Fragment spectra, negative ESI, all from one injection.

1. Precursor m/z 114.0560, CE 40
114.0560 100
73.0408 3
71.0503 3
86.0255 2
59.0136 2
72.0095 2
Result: Losses from the precursor: C2H4 to 86.0255, C3H6 to 72.0095, HNCO to 71.0503. Fragment formulas: 86.0255 C3H4NO2-, 72.0095 C2H2NO2-, 71.0503 C4H7O-, 59.0136 C2H3O2-. Likely formula C5H9NO2 ([M-H]-, ion C5H8NO2-). It comes off at 97 s.
Candidates for C5H9NO2 [M-H]-, with the chance of each: Proline, O=C(O)C1CCCN1: 0.18; 3-ethylaziridine-2-carboxylic acid, CCC1NC1C(=O)O: 0.09; N-Allylglycine, C=CCNCC(=O)O: 0.03; none of these: 0.70

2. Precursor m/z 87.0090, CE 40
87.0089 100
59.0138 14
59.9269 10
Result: Losses from the precursor: CO to 59.0138. Likely formula C3H4O3 ([M-H]-, ion C3H3O3-). This scan alone may not settle the call. It comes off at 97 s.
Candidates for C3H4O3 [M-H]-, with the chance of each: Pyruvic acid, CC(=O)C(=O)O: 0.14; 3-Oxopropanoic acid, O=CCC(=O)O: 0.03; 3-hydroxy-3-methyloxiran-2-one, CC1(O)OC1=O: 0.03; none of these: 0.80

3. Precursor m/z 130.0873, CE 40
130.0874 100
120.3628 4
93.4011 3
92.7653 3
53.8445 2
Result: The ion is C6H12NO2-. This scan alone may not settle the call. It comes off at 104 s.

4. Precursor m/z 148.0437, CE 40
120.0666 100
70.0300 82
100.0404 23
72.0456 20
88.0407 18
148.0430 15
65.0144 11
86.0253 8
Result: Losses from the precursor: CH4S to 100.0404. Fragments: 100.0404 C4H6NO2-, 72.0456 C3H6NO-, 70.0300 C3H4NO-. The ion is C5H10NO2S-. Class: Carboxylic acids and derivatives. It comes off at 95 s.

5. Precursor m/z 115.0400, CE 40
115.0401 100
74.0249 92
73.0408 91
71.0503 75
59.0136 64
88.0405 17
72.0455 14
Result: Losses from the precursor: CO2 to 71.0503. Peaks explained: 71.0503 C4H7O-, 59.0136 C2H3O2-. The ion is C5H7O3-. It comes off at 101 s.

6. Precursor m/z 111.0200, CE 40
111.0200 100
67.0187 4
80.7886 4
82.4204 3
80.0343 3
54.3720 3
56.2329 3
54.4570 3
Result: The ion is C4H3N2O2-. This scan alone may not settle the call. It comes off at 95 s.

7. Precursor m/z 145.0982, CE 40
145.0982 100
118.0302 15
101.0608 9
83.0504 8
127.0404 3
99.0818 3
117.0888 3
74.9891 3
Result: The ion is C6H13N2O2-. This scan alone may not settle the call. It comes off at 133 s.

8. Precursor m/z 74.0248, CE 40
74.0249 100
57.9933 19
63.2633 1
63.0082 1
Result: Likely formula C2H5NO2 ([M-H]-, ion C2H4NO2-). This scan alone may not settle the call. It comes off at 99 s.
Candidates for C2H5NO2 [M-H]-, with the chance of each: Acetohydroxamic acid, CC(=O)NO: 0.39; Glycine, NCC(=O)O: 0.03; none of these: 0.58

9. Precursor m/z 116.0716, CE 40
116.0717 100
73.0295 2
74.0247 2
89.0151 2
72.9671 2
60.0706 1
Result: Losses from the precursor: C3H6 to 74.0247. Fragment formulas: 74.0247 C2H4NO2-, 73.0295 C3H5O2-. The ion is C5H10NO2-. It comes off at 94 s.

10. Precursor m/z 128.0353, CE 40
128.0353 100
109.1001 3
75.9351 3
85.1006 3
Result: Tentative composition C5H6NO3-. It comes off at 94 s.

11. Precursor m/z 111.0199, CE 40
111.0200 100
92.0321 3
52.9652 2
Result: The ion is C4H3N2O2-. This scan alone may not settle the call. It comes off at 143 s.

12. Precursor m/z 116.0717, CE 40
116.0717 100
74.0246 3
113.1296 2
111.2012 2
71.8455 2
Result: Losses from the precursor: C3H6 to 74.0246. The ion is C5H10NO2-. This scan alone may not settle the call. It comes off at 142 s.

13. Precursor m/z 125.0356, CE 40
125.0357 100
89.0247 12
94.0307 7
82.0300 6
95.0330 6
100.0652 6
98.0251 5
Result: Losses from the precursor: HCN to 98.0251, HNCO to 82.0300. Fragments: 98.0251 C4H4NO2-, 82.0300 C4H4NO-. Likely formula C5H6N2O2 ([M-H]-, ion C5H5N2O2-). It comes off at 113 s.

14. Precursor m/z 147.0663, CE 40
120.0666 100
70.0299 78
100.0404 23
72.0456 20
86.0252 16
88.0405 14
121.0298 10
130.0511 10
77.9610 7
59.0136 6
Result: Tentative composition C6H11O4-. Much of the strong signal is not assigned to this ion. The spectrum may be mixed. It comes off at 114 s.

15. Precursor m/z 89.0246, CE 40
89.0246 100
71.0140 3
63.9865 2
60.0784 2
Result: Losses from the precursor: H2O to 71.0140. Tentative composition C3H5O3-. It comes off at 104 s.

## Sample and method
Species: Mus musculus
Mass spectrometer: Thermo Q Exactive Orbitrap
Extract: 80% methanol
Material: T cells
This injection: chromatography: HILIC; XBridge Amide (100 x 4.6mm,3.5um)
